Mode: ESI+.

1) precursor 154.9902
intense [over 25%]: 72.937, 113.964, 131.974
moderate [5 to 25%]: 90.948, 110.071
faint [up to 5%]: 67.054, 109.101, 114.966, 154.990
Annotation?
Reads as inorganic or metal-containing ion. Retention time: 0.7 min.

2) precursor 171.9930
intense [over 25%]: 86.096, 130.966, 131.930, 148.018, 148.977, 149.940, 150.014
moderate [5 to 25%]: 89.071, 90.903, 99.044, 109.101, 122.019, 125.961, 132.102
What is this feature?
Reads as inorganic or metal-containing ion. Retention time: 0.7 min.

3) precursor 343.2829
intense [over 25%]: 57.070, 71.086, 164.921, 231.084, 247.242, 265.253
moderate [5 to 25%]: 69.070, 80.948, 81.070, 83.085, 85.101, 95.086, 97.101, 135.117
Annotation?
Ion C20H39O4+, likely [M+H]+ of C20H38O4; structure open. Retention time: 0.7 min.
Chance of each structure for C20H38O4 [M+H]+: 9-acetyloxyoctadecanoic acid, CCCCCCCCCC(CCCCCCCC(=O)O)OC(C)=O, p=0.12 | 12-acetyloxyoctadecanoic acid, CCCCCCC(CCCCCCCCCCC(=O)O)OC(C)=O, p=0.04 | other, p=0.84
Peak formulas, by exact mass: 57.070: C4H9+ | 69.070: C5H9+ | 71.086: C5H11+ | 81.070: C6H9+ | 83.085: C6H11+ | 85.101: C6H13+ | 95.086: C7H11+ | 97.101: C7H13+ | 135.117: C10H15+ | 247.242: C18H31+ loss of C2H8O4 | 265.253: C18H33O+ loss of C2H6O3

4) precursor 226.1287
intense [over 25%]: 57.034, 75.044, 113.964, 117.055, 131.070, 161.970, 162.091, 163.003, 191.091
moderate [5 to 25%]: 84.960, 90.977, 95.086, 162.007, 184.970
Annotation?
Tentative composition C8H20NO6+. Retention time: 0.7 min.
Peak formulas, by exact mass: 57.034: C3H5O+ | 75.044: C3H7O2+ | 95.086: C7H11+ | 117.055: C5H9O3+ | 131.070: C6H11O3+ loss of C2H9NO3 | 191.091: C8H15O5+ loss of H2O + NH3

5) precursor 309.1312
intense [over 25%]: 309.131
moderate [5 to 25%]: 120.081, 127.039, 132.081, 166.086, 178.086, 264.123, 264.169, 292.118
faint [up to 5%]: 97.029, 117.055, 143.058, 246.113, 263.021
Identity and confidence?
Fragments with one fitting formula: 132.081 C9H10N+, 127.039 C6H7O3+, 120.081 C8H10N+, 117.055 C5H9O3+, 97.029 C5H5O2+. Possible markers: 120.081 (phenylalanine immonium). Retention time: 0.7 min.

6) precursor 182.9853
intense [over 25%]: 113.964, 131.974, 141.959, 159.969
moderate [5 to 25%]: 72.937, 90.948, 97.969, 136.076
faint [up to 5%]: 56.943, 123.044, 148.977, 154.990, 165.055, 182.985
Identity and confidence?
Reads as inorganic or metal-containing ion. Retention time: 0.7 min.

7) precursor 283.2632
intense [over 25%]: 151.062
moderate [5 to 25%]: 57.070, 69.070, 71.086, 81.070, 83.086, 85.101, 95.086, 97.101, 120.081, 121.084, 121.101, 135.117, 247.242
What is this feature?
Neutral losses: 2 H2O to 247.242. Fragments with one fitting formula: 97.101 C7H13+, 95.086 C7H11+, 85.101 C6H13+, 83.086 C6H11+, 81.070 C6H9+, 71.086 C5H11+, 69.070 C5H9+, 57.070 C4H9+. Retention time: 0.7 min.

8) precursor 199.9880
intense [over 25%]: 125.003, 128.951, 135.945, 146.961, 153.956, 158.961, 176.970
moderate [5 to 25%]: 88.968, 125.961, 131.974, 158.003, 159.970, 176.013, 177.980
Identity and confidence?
Reads as inorganic or metal-containing ion. Retention time: 0.6 min.

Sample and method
Organism or sample type: Baboon
Mass spectrometer: Q Exactive
Preparation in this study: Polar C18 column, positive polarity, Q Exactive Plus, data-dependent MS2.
Study design: Untargeted LC-MS/MS profiling of baboon blood samples run in positive mode with a pooled QC.
Material: blood
Method: Polar C18, positive polarity, Q Exactive Plus, ddMS2
Title: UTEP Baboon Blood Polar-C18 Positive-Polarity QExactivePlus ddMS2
